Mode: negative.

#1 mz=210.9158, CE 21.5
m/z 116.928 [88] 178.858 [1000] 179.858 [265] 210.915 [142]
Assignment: Reads as inorganic or metal-containing ion. Estimated probability 0.80. The spectrum may be mixed. It comes off at 1912 s.

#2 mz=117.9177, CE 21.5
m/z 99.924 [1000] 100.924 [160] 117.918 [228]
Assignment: Reads as inorganic or metal-containing ion. This scan alone may not settle the call. Estimated probability 0.78. The spectrum may be mixed. It comes off at 1912 s.

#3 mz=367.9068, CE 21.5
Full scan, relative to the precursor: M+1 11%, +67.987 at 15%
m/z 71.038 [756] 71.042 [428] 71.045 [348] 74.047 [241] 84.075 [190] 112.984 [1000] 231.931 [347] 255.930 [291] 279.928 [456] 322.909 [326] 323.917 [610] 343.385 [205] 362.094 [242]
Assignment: Reads as inorganic or metal-containing ion. Estimated probability 0.80. It comes off at 1912 s.

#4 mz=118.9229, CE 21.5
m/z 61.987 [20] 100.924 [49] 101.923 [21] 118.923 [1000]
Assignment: Reads as inorganic or metal-containing ion. This scan alone may not settle the call. Estimated probability 0.78. It comes off at 1913 s.

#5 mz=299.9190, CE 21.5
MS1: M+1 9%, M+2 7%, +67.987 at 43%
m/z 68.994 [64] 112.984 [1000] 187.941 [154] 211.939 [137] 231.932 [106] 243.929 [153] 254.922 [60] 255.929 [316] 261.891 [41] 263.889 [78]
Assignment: Reads as inorganic or metal-containing ion. Estimated probability 0.80. It comes off at 1913 s.

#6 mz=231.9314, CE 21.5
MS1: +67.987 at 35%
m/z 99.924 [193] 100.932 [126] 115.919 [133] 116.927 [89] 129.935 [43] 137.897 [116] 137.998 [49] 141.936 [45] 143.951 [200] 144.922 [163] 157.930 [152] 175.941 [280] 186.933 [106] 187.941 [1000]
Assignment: Reads as inorganic or metal-containing ion. Estimated probability 0.80. It comes off at 1915 s.

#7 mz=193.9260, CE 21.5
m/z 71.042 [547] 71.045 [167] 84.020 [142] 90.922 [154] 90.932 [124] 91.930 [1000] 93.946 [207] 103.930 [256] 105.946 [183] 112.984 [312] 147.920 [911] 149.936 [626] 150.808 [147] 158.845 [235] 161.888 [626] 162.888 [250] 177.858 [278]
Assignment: Reads as inorganic or metal-containing ion. Estimated probability 0.80. The spectrum may be mixed. It comes off at 1915 s.

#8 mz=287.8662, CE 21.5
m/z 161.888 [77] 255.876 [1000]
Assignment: Reads as inorganic or metal-containing ion. This scan alone may not settle the call. Estimated probability 0.78. It comes off at 1916 s.

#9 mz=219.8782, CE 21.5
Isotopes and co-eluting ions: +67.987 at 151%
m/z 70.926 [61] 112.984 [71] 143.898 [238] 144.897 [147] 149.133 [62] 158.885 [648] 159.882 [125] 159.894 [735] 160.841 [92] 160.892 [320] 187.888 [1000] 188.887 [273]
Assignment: Reads as inorganic or metal-containing ion. Estimated probability 0.80. It comes off at 1917 s.

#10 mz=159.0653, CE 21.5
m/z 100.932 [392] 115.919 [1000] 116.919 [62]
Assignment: Reads as inorganic or metal-containing ion. Estimated probability 0.80. The spectrum may be mixed. It comes off at 1917 s.

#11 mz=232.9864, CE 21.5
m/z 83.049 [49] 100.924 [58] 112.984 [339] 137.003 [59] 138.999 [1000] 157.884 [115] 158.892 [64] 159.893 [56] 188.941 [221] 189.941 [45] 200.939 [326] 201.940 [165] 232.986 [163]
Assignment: Reads as inorganic or metal-containing ion. Estimated probability 0.80. The spectrum may be mixed. It comes off at 1918 s.

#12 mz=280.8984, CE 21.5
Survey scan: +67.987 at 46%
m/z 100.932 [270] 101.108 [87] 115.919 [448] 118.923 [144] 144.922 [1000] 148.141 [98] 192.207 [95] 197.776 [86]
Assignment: Reads as inorganic or metal-containing ion. Estimated probability 0.80. It comes off at 1918 s.

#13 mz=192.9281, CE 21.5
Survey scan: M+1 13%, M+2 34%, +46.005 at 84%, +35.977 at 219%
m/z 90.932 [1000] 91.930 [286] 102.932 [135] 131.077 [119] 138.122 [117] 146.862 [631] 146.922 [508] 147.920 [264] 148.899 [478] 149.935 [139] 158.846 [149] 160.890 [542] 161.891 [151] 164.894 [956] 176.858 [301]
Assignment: Reads as inorganic or metal-containing ion. Estimated probability 0.80. It comes off at 1918 s.

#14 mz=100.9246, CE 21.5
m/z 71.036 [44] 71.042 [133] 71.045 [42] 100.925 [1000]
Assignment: Reads as inorganic or metal-containing ion. This scan alone may not settle the call. Estimated probability 0.78. The spectrum may be mixed. It comes off at 1918 s.

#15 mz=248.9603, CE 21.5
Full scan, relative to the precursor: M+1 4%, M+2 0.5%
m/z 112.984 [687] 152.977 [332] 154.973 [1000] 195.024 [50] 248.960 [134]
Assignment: Reads as inorganic or metal-containing ion. Estimated probability 0.80. It comes off at 1919 s.

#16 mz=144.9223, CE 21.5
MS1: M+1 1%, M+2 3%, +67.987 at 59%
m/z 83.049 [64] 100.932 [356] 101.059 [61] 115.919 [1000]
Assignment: Reads as inorganic or metal-containing ion. Estimated probability 0.80. It comes off at 1919 s.

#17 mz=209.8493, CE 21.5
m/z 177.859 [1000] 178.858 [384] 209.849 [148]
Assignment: Reads as inorganic or metal-containing ion. Estimated probability 0.80. It comes off at 1920 s.

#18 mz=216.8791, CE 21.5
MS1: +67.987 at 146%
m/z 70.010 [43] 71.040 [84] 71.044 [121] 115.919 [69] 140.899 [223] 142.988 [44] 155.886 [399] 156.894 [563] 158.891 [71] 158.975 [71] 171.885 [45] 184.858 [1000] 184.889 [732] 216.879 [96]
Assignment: Reads as inorganic or metal-containing ion. Estimated probability 0.80. It comes off at 1920 s.

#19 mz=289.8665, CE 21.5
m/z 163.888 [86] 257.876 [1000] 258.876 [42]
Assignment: Reads as inorganic or metal-containing ion. This scan alone may not settle the call. Estimated probability 0.78. It comes off at 1921 s.

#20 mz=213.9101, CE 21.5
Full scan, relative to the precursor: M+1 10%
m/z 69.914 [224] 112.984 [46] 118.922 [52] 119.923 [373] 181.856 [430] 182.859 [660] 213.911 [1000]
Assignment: Reads as inorganic or metal-containing ion. Estimated probability 0.80. It comes off at 1921 s.

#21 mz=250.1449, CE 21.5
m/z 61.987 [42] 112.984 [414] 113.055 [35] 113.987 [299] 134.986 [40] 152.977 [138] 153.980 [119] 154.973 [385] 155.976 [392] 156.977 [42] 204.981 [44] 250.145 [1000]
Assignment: Reads as inorganic or metal-containing ion. Estimated probability 0.80. The spectrum may be mixed. It comes off at 1921 s.

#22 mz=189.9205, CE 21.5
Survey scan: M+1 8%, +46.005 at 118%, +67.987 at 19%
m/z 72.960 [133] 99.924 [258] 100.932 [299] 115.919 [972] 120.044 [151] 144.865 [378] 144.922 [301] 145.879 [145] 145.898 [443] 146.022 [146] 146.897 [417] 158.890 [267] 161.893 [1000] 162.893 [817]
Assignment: Reads as inorganic or metal-containing ion. Estimated probability 0.80. It comes off at 1921 s.

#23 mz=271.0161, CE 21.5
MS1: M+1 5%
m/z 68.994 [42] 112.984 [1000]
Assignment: Reads as inorganic or metal-containing ion. Estimated probability 0.80. It comes off at 1922 s.

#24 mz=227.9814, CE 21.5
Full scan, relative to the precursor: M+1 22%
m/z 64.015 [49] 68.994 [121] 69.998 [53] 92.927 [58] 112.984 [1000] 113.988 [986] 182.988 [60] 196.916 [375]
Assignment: Reads as inorganic or metal-containing ion. Estimated probability 0.80. It comes off at 1922 s.

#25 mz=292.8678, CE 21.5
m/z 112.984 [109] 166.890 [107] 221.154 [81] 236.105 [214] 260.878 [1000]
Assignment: Reads as inorganic or metal-containing ion. Estimated probability 0.80. It comes off at 1922 s.

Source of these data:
Organism: Solanum lycopersicum
Mass spectrometer: Thermo Q Exactive Plus Orbitrap
Sample metadata: extract: isopropanol/chloroform/methanol lipid extraction; treatment: control (no waterlogging); strain: Moneymaker; method: C30 reversed phase, negative mode; material: roots; chromatography: Reversed phase; Thermo Accucore C30 (150 x 2.1mm,2.6um)
Title: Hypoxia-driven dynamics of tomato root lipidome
